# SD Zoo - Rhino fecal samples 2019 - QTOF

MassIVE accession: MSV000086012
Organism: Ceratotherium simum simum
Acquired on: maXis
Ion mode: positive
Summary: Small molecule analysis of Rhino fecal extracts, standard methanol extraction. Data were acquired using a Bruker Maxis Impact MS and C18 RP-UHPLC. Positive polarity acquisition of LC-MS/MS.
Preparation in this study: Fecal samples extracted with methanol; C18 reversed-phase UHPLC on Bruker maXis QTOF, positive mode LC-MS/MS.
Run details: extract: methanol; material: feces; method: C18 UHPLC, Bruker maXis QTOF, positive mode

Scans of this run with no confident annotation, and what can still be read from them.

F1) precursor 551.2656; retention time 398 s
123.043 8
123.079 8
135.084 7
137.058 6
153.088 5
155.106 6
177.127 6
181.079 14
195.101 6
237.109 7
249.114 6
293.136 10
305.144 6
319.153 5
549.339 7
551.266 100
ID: Ion formula probably C33H35N4O4+. Another ion of the same compound would help confirm this.
Peaks: 551.266: C33H35N4O4+ (precursor); 177.127: C12H17O+; 155.106: C9H15O2+

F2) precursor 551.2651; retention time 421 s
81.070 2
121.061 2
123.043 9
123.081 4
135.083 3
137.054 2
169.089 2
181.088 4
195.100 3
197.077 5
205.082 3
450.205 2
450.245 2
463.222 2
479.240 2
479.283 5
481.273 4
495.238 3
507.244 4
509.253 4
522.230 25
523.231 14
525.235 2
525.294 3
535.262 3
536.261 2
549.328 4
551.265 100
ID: C33H35N4O4+; most likely C33H34N4O4 as [M+H]+. No structure assigned. Likely class: Tetrapyrroles and derivatives. This scan alone may not settle the call.
Candidates for C33H34N4O4 [M+H]+, with the chance of each: CCCC1=C(C)c2cc3nc(cc4[nH]c(cc5[nH]c6c(c1n2)C(=O)OC(=O)c6c5C)C(CC)C4C)C(C(C)=O)=C3C 0.12; CCC1=C(C)C2=NC1=CC1=NC3=C(C(=O)OC(=O)C3=C1C)C1=NC(=CC3=NC(=C2)C(CC)=C3C)C(C)C1CCCO (in silico) 0.03; other 0.85
Peaks: 551.265: C33H35N4O4+ (precursor); 523.231: C31H31N4O4+ (C2H4 lost); 509.253: C31H33N4O3+ (C2H2O lost); 507.244: C31H31N4O3+ (C2H4O lost); 495.238: C30H31N4O3+ (C3H4O lost); 479.283: C31H35N4O+ (C2O3 lost); 450.245: C31H32NO2+; 450.205: C30H28NO3+; 123.081: C8H11O+; 81.070: C6H9+

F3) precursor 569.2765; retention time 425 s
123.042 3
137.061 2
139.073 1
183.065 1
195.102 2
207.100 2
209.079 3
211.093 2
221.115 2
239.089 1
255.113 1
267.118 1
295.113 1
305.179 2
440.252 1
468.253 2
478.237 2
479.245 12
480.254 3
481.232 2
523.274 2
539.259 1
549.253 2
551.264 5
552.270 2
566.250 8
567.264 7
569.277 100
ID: Ion formula probably C33H37N4O5+. This scan alone may not settle the call.
Peaks: 569.277: C33H37N4O5+ (precursor); 551.264: C33H35N4O4+ (H2O lost); 523.274: C32H35N4O3+ (CH2O2 lost); 479.245: C30H31N4O2+ (C3H6O3 lost); 295.113: C22H15O+; 221.115: C8H17N2O5+

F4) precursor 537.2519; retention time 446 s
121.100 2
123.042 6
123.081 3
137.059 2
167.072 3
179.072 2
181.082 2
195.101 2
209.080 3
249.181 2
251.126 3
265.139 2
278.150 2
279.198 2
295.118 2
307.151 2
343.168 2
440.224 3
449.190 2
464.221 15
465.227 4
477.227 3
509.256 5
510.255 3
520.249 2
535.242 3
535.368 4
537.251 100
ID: C32H33N4O4+; most likely C32H32N4O4 as [M+H]+. No structure assigned. This scan alone may not settle the call.
Candidates for C32H32N4O4 [M+H]+, with the chance of each: C=Cc1c(C)c2cc3nc(cc4[nH]c(cc5nc(cc1[nH]2)C(C)=C5CC)c(C)c4C(=O)O)C(CCC(=O)O)=C3C 0.08; CCC1=C(C)C2=CC3=NC(=CC4=NC(=CC5=NC(=CC1=N2)C(C)=C5)C(C)=C4CCC(=O)O)C(CCC(=O)O)=C3C 0.04; other 0.88
Peaks: 537.251: C32H33N4O4+ (precursor); 509.256: C31H33N4O3+ (CO lost); 477.227: C30H29N4O2+ (C2H4O2 lost); 465.227: C29H29N4O2+ (C3H4O2 lost); 464.221: C31H30NO3+ (CH3N3O lost); 440.224: C29H30NO3+ (C3H3N3O lost); 295.118: C16H15N4O2+; 278.150: C14H20N3O3+; 123.081: C8H11O+; 121.100: C9H13+

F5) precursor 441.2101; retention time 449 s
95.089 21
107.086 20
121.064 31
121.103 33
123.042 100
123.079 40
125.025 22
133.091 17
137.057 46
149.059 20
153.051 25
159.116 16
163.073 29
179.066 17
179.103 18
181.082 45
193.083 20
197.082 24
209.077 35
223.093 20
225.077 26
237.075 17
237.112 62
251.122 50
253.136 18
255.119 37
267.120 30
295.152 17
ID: C20H34NaO9+; most likely C20H34O9 as [M+Na]+. No structure assigned. This scan alone may not settle the call.
Peaks: 225.077: C11H13O5+; 163.073: C8H12NaO2+; 159.116: C12H15+; 123.079: C6H12NaO+; 107.086: C8H11+

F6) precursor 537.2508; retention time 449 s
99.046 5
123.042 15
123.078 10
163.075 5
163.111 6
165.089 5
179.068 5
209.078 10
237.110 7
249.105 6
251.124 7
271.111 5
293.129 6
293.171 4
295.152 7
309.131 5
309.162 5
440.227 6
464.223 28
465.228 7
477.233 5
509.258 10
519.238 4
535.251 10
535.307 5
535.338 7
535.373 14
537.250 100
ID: C32H33N4O4+; most likely C32H32N4O4 as [M+H]+. No structure assigned. This scan alone may not settle the call.
Candidates for C32H32N4O4 [M+H]+, with the chance of each: C=Cc1c(C)c2cc3nc(cc4[nH]c(cc5nc(cc1[nH]2)C(C)=C5CC)c(C)c4C(=O)O)C(CCC(=O)O)=C3C 0.08; CCC1=C(C)C2=CC3=NC(=CC4=NC(=CC5=NC(=CC1=N2)C(C)=C5)C(C)=C4CCC(=O)O)C(CCC(=O)O)=C3C 0.04; other 0.88
Peaks: 537.250: C32H33N4O4+ (precursor); 519.238: C32H31N4O3+ (H2O lost); 509.258: C31H33N4O3+ (CO lost); 464.223: C31H30NO3+ (CH3N3O lost); 293.129: C18H17N2O2+; 271.111: C20H15O+; 163.111: C11H15O+; 163.075: C10H11O2+; 123.078: C3H11N2O3+

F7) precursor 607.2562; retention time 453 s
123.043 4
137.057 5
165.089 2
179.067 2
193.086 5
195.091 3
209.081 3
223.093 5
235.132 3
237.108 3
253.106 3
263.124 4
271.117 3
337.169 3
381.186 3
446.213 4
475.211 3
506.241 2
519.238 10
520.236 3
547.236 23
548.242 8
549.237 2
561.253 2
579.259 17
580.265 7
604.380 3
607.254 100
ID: Ion formula probably C35H35N4O6+.
Peaks: 607.254: C35H35N4O6+ (precursor); 579.259: C34H35N4O5+ (CO lost); 561.253: C34H33N4O4+ (CH2O2 lost); 549.237: C34H33N2O5+ (CH2N2O lost); 547.236: C33H31N4O4+ (C2H4O2 lost); 519.238: C32H31N4O3+ (C3H4O3 lost); 446.213: C31H28NO2+; 381.186: C27H25O2+; 337.169: C24H21N2+; 271.117: C13H19O6+; 263.124: C10H19N2O6+

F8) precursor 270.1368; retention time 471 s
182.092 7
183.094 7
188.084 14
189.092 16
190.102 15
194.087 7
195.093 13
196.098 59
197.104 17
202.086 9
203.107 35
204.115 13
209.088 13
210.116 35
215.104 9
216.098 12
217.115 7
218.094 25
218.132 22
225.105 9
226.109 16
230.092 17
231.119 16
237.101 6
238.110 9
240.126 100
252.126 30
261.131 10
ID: Mass differences fit H2O to 252.126, CH2O to 240.126, C2H4O2 to 210.116. Formula: undetermined. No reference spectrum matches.

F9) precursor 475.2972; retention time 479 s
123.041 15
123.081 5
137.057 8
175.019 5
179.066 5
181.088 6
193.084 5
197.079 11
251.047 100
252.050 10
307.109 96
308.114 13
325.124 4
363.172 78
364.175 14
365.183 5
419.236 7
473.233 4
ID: C28H44O4P+; most likely C28H43O4P as [M+H]+. No structure assigned. Likely class: Organic phosphoric acids and derivatives.
Candidates for C28H43O4P [M+H]+, with the chance of each: bis(2,4-ditert-butylphenyl) hydrogen phosphate, CC(C)(C)c1ccc(OP(=O)(O)Oc2ccc(C(C)(C)C)cc2C(C)(C)C)c(C(C)(C)C)c1 0.30; bis(2,6-ditert-butylphenyl) hydrogen phosphate, CC(C)(C)c1cccc(C(C)(C)C)c1OP(=O)(O)Oc1c(C(C)(C)C)cccc1C(C)(C)C 0.07; CC(C)(C)CC(C)(C)c1ccc(OP(=O)(O)Oc2ccc(C(C)(C)CC(C)(C)C)cc2)cc1 0.04; bis(3,5-ditert-butylphenyl) hydrogen phosphate, CC(C)(C)c1cc(OP(=O)(O)Oc2cc(C(C)(C)C)cc(C(C)(C)C)c2)cc(C(C)(C)C)c1 0.03; other 0.56
Peaks: 419.236: C24H36O4P+ (C4H8 lost); 363.172: C20H28O4P+; 307.109: C16H20O4P+; 251.047: C12H12O4P+; 123.081: C8H11O+

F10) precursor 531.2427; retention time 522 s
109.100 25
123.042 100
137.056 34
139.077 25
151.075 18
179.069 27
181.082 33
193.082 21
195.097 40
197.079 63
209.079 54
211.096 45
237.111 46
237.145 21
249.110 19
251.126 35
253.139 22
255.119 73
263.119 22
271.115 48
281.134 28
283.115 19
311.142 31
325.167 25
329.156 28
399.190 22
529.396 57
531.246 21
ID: Ion formula probably C25H39O12+. This scan alone may not settle the call.

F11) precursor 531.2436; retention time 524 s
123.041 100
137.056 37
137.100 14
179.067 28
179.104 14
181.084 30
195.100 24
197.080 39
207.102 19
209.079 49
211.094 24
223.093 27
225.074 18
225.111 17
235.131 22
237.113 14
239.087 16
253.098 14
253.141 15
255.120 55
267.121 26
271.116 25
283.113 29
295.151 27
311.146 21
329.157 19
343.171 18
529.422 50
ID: Ion formula probably C25H39O12+. This scan alone may not settle the call. Some main peaks are unassigned, so the spectrum may be mixed.

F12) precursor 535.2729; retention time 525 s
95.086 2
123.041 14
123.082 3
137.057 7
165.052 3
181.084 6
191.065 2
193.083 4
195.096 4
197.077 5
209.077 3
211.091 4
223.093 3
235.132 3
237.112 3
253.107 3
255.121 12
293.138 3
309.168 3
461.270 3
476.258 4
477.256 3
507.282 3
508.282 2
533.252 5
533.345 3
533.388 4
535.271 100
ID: Mass differences fit C2H2O3 to 461.270. Fragments with one fitting formula: 95.086 C7H11+. Formula: undetermined. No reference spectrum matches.

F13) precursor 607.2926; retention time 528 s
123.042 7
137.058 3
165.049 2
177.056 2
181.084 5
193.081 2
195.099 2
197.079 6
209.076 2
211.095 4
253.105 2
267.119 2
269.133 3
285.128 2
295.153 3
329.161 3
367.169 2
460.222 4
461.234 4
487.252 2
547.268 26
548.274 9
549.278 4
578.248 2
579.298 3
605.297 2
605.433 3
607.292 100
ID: Ion formula probably C36H39N4O5+. This scan alone may not settle the call.
Peaks: 607.292: C36H39N4O5+ (precursor); 579.298: C35H39N4O4+ (CO lost); 547.268: C34H35N4O3+ (C2H4O2 lost); 461.234: C30H29N4O+; 460.222: C27H30N3O4+; 367.169: C26H23O2+; 329.161: C17H21N4O3+; 285.128: C21H17O+; 269.133: C21H17+; 177.056: C10H9O3+

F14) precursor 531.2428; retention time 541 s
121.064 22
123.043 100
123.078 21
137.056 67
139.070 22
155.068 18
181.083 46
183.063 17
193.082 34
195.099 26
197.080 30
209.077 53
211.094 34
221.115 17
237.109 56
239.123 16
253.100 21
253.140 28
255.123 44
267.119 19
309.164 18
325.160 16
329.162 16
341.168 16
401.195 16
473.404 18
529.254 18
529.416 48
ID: Ion formula probably C25H39O12+. This scan alone may not settle the call. Some main peaks are unassigned, so the spectrum may be mixed.

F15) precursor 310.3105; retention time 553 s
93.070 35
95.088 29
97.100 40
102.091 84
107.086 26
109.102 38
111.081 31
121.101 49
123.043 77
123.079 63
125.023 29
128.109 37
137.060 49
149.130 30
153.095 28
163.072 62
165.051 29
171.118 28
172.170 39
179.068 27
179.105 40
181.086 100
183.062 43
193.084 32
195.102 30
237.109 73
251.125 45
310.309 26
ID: Ion formula probably C20H40NO+. Some main peaks are unassigned, so the spectrum may be mixed.

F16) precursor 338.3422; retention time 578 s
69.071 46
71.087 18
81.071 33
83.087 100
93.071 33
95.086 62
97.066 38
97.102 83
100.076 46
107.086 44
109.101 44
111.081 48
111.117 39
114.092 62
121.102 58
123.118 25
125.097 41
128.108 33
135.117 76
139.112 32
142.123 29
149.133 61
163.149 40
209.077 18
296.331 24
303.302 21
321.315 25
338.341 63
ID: C22H44NO+; most likely C22H43NO as [M+H]+. No structure assigned. Likely class: Fatty Acyls.
Peaks: 338.341: C22H44NO+ (precursor); 321.315: C22H41O+ (NH3 lost); 296.331: C20H42N+ (C2H2O lost); 163.149: C12H19+; 149.133: C11H17+; 142.123: C8H16NO+; 139.112: C9H15O+; 135.117: C10H15+; 128.108: C7H14NO+; 125.097: C8H13O+; 123.118: C9H15+; 121.102: C9H13+; 114.092: C6H12NO+; 111.117: C8H15+; 111.081: C7H11O+; 109.101: C8H13+; 107.086: C8H11+; 100.076: C5H10NO+; 97.102: C7H13+; 95.086: C7H11+; 93.071: C7H9+; 83.087: C6H11+; 69.071: C5H9+

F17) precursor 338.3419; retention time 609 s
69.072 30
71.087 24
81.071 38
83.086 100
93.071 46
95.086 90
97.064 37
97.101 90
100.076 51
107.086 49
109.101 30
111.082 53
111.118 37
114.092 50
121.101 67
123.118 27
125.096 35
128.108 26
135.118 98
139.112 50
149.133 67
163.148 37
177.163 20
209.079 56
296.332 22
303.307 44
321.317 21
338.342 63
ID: C22H44NO+; most likely C22H43NO as [M+H]+. No structure assigned. Likely class: Fatty Acyls.
Peaks: 338.342: C22H44NO+ (precursor); 321.317: C22H41O+ (NH3 lost); 303.307: C22H39+ (H2O + NH3 lost); 296.332: C20H42N+ (C2H2O lost); 177.163: C13H21+; 163.148: C12H19+; 149.133: C11H17+; 139.112: C9H15O+; 135.118: C10H15+; 128.108: C7H14NO+; 125.096: C8H13O+; 123.118: C9H15+; 121.101: C9H13+; 114.092: C6H12NO+; 111.118: C8H15+; 111.082: C7H11O+; 109.101: C8H13+; 107.086: C8H11+; 100.076: C5H10NO+; 97.101: C7H13+; 97.064: C6H9O+; 95.086: C7H11+; 93.071: C7H9+; 83.086: C6H11+; 81.071: C6H9+; 71.087: C5H11+

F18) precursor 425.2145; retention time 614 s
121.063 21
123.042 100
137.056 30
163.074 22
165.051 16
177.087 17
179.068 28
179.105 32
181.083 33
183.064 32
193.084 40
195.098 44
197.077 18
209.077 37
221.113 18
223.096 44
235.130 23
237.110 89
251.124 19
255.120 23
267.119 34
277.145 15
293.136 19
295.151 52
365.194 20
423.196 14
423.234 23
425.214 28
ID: C20H34NaO8+; most likely C20H34O8 as [M+Na]+. No structure assigned.
Peaks: 425.214: C20H34NaO8+ (precursor); 365.194: C18H30NaO6+ (C2H4O2 lost); 293.136: C14H22NaO5+; 251.124: C12H20NaO4+; 179.105: C9H16NaO2+

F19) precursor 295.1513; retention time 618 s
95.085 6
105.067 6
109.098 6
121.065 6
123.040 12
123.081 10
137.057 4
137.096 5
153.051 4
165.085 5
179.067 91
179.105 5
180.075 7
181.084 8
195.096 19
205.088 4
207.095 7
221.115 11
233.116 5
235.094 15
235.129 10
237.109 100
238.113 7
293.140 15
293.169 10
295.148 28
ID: Ion formula probably C14H24NaO5+.
Candidates for C14H24O5 [M+Na]+, with the chance of each: 1,2-bis[(4S)-2,2-dimethyl-1,3-dioxolan-4-yl]but-3-en-2-ol, C=CC(O)(CC1COC(C)(C)O1)C1COC(C)(C)O1 0.16; other 0.84
Peaks: 235.094: C11H16NaO4+ (C3H8O lost); 221.115: C11H18NaO3+ (C3H6O2 lost); 179.105: C9H16NaO2+; 153.051: C6H10NaO3+; 137.096: C9H13O+; 123.081: C8H11O+; 95.085: C7H11+
